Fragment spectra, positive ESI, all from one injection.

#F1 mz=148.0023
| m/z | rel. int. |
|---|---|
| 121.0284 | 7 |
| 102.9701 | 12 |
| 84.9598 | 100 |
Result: Likely inorganic or metal-containing ion. The spectrum may be mixed. Elutes at 12.1 min. Energy setting: 32.

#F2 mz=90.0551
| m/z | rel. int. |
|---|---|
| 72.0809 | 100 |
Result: Composition C3H8NO2+; not identified further. Much of the strong signal is not assigned to this ion. The spectrum may be mixed. Elutes at 12.1 min. Energy setting: 32.

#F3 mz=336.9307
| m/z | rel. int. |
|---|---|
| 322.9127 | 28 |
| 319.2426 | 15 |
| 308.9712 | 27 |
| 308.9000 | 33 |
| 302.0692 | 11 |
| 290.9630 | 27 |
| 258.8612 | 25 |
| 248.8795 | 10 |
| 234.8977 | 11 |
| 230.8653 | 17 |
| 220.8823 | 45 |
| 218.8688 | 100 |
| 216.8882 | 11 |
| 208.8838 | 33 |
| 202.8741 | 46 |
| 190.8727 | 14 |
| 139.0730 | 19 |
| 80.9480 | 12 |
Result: Likely inorganic or metal-containing ion. The spectrum may be mixed. Elutes at 12.2 min. Energy setting: 32.

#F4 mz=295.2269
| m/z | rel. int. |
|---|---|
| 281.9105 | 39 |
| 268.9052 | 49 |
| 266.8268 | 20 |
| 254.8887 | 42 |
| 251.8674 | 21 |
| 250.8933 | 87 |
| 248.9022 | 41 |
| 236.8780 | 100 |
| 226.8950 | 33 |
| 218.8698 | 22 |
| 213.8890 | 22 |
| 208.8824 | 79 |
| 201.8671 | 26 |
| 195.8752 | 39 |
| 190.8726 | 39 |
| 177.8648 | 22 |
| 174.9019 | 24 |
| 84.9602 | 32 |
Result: Ion formula probably C18H31O3+. Much of the strong signal is not assigned to this ion. The spectrum may be mixed. Elutes at 12.2 min. Energy setting: 32.

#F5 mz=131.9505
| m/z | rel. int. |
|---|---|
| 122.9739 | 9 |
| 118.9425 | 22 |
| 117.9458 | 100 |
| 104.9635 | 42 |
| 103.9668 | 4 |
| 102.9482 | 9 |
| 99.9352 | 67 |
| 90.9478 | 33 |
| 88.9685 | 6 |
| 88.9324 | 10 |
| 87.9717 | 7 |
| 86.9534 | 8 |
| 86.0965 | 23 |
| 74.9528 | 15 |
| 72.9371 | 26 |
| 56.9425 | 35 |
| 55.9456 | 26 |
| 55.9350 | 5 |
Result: Likely inorganic or metal-containing ion. The spectrum may be mixed. Elutes at 12.1 min. Energy setting: 32.

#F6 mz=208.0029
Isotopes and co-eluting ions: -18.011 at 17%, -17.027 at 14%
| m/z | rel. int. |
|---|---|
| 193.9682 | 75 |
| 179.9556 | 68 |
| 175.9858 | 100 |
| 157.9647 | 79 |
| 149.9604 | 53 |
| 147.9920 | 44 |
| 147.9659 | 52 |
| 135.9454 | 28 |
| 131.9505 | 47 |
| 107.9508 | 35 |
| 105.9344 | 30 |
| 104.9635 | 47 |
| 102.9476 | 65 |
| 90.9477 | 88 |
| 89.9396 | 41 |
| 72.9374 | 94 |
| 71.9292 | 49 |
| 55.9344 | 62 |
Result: Likely inorganic or metal-containing ion. Elutes at 12.1 min. Energy setting: 32.

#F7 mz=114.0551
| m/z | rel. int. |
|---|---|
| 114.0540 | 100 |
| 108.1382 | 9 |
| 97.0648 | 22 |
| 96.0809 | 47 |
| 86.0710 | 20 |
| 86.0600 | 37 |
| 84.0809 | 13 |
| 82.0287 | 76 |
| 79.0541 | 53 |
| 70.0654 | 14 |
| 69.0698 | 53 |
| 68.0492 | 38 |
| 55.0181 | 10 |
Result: Ion C5H8NO2+, likely [M+H]+ of C5H7NO2; structure open. The spectrum may be mixed. Elutes at 12.1 min. Energy setting: 32.

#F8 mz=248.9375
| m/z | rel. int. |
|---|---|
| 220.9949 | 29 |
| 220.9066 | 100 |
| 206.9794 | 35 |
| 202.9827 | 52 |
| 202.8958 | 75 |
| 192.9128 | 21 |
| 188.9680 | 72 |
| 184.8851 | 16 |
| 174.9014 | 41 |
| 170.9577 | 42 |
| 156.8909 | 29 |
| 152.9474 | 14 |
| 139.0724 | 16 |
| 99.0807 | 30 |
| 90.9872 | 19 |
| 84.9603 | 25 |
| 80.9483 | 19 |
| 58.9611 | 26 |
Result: Likely inorganic or metal-containing ion. The spectrum may be mixed. Elutes at 12.2 min. Energy setting: 32.

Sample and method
Organism or sample type: Homo sapiens
Mass spectrometer: Thermo Q Exactive HF-X Orbitrap
Sample metadata: material: NIST SRM 1950 blood plasma; run type: standard; chromatography: Reversed phase; Acquity UPLC HSS T3 C18 (100 x 2.1mm, 1.8um)
Title: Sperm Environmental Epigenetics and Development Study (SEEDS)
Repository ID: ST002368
